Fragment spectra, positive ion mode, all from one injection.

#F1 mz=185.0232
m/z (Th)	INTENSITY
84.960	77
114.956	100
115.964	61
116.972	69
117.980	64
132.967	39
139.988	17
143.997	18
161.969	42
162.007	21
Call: Reads as inorganic or metal-containing ion. Confidence 0.80. Retention time: 790 s.

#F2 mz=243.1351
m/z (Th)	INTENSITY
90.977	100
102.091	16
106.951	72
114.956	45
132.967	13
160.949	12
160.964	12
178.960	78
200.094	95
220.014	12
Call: The ion is C12H15N6+. Another ion of the same compound would help confirm this. Some main peaks are unassigned, so the spectrum may be mixed. Retention time: 64 s.

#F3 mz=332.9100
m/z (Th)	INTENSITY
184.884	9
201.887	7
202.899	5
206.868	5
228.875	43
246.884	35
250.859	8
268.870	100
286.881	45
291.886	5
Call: Reads as inorganic or metal-containing ion. Confidence 0.80. Retention time: 68 s.

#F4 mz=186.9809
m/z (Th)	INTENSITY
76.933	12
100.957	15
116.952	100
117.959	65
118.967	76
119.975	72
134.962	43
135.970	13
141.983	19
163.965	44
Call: Reads as inorganic or metal-containing ion. Confidence 0.80. Retention time: 66 s.

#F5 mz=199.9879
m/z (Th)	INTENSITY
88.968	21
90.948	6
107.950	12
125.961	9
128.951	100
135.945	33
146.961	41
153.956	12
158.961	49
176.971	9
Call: Reads as inorganic or metal-containing ion. Confidence 0.80. Retention time: 140 s.

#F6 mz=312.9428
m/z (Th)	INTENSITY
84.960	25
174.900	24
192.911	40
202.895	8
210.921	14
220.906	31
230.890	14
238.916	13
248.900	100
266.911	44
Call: Reads as inorganic or metal-containing ion. Confidence 0.80. Retention time: 69 s.

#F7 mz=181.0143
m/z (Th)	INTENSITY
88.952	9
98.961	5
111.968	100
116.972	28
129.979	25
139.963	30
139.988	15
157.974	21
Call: Reads as inorganic or metal-containing ion. Confidence 0.80. Retention time: 69 s.

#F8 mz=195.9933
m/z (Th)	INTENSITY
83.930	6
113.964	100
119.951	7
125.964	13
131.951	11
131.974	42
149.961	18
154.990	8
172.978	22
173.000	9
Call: Reads as inorganic or metal-containing ion. Confidence 0.80. Retention time: 82 s.

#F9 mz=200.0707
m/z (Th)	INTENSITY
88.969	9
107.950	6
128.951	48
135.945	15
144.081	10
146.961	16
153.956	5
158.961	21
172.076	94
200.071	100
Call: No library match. No confident formula. Precursor loses CO to 172.076. Small ions: 144.081 C10H10N+. Retention time: 277 s.

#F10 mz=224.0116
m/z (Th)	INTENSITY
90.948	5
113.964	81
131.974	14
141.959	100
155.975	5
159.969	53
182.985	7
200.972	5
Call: Reads as inorganic or metal-containing ion. Confidence 0.80. Retention time: 68 s.

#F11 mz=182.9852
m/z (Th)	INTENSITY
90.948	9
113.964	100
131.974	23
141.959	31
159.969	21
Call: Reads as inorganic or metal-containing ion. Confidence 0.80. Retention time: 268 s.

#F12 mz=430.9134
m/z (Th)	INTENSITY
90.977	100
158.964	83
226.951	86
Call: Reads as inorganic or metal-containing ion. Confidence 0.80. Retention time: 640 s.

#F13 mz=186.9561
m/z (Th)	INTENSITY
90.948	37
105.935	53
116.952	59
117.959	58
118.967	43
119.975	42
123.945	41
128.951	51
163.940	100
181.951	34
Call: Reads as inorganic or metal-containing ion. Confidence 0.80. Retention time: 103 s.

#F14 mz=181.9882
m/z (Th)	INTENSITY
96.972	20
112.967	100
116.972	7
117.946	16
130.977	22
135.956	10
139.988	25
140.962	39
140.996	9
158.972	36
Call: Reads as inorganic or metal-containing ion. Confidence 0.80. Retention time: 67 s.

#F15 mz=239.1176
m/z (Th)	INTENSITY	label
90.977	51
150.091	9	C9H12NO+
158.964	9
171.092	100	C11H11N2+
184.076	17	C12H10NO+
185.083	83
198.115	27
199.086	35	C12H11N2O+
213.138	73
226.110	15
Call: C15H15N2O+; most likely C15H14N2O as [M+H]+. No structure assigned. This scan alone may not settle the call. Confidence 0.77. Retention time: 784 s.
Ranked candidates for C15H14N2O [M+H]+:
- 1-methyl-3-(pyridin-4-ylmethyl)-3H-indol-2-one, CN1C(=O)C(Cc2ccncc2)c2ccccc21 (8%)
- 1-methyl-3-(pyridin-3-ylmethyl)-3H-indol-2-one, CN1C(=O)C(Cc2cccnc2)c2ccccc21 (3%)
- other (89%)

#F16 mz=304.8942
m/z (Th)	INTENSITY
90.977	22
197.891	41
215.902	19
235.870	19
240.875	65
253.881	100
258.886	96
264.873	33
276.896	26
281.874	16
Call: Reads as inorganic or metal-containing ion. Confidence 0.80. Retention time: 66 s.

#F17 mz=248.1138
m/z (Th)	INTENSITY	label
95.060	7	C5H7N2+
120.056	6	C6H6N3+
137.082	50	C6H9N4+
161.082	100	C8H9N4+
165.077	8	C7H9N4O+
179.093	83	C8H11N4O+
202.109	12	C10H12N5+
207.088	12	C9H11N4O2+
220.119	36	C10H14N5O+
Call: Best ion formula, uncertain: C11H14N5O2+. Confidence 0.61. Retention time: 724 s.

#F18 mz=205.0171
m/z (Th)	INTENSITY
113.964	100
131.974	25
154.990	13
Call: Reads as inorganic or metal-containing ion. Confidence 0.80. Retention time: 65 s.

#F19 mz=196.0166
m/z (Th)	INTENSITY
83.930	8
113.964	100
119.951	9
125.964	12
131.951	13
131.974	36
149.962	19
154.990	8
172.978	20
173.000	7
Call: Reads as inorganic or metal-containing ion. Confidence 0.80. Retention time: 81 s.

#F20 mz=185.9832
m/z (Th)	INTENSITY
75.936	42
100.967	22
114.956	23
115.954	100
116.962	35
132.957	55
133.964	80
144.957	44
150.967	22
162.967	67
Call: Reads as inorganic or metal-containing ion. Confidence 0.80. Retention time: 68 s.

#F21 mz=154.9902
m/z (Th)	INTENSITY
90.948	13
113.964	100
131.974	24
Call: Reads as inorganic or metal-containing ion. Confidence 0.80. Retention time: 158 s.

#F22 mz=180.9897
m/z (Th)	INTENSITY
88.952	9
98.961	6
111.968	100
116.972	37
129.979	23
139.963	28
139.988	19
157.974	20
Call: Reads as inorganic or metal-containing ion. Confidence 0.80. Retention time: 67 s.

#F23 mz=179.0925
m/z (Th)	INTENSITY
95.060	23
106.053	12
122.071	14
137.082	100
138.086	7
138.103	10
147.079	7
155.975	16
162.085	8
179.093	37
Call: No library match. Formula candidates: C8H11N4O+, score 0.79; C7H15O5+, score 0.20. Assuming C8H11N4O+: peaks explained: 137.082 C6H9N4+, 122.071 C6H8N3+, 95.060 C5H7N2+. Precursor loses C2H2O to 137.082. Retention time: 62 s.

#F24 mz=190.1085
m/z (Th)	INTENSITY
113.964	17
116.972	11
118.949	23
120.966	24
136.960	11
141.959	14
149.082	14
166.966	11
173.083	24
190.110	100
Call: The ion is C9H12N5+. This scan alone may not settle the call. Retention time: 65 s.

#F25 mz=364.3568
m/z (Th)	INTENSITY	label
81.070	3	C6H9+
83.086	13	C6H11+
95.086	4	C7H11+
97.101	5	C7H13+
100.112	12	C6H14N+
121.101	3	C9H13+
135.117	3	C10H15+
247.242	3	C18H31+
282.279	6	C18H36NO+
364.357	100	precursor
Call: C24H46NO+; most likely C24H45NO as [M+H]+. No structure assigned. Confidence 0.87. Retention time: 732 s.

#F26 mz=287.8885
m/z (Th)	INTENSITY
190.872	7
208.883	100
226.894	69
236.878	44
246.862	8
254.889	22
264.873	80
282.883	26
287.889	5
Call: Reads as inorganic or metal-containing ion. Confidence 0.80. Retention time: 67 s.

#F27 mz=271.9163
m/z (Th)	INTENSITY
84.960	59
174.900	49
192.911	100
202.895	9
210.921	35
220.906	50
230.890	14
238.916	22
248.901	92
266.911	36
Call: Reads as inorganic or metal-containing ion. Confidence 0.80. Retention time: 69 s.

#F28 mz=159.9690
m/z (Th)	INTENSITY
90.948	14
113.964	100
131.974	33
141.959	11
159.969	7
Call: Reads as inorganic or metal-containing ion. Confidence 0.80. Retention time: 94 s.

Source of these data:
Instrument: Q Exactive
Run type: blank
Data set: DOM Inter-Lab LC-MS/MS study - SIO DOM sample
Keywords: DOM, LC-MS/MS, Inter-Lab comparison
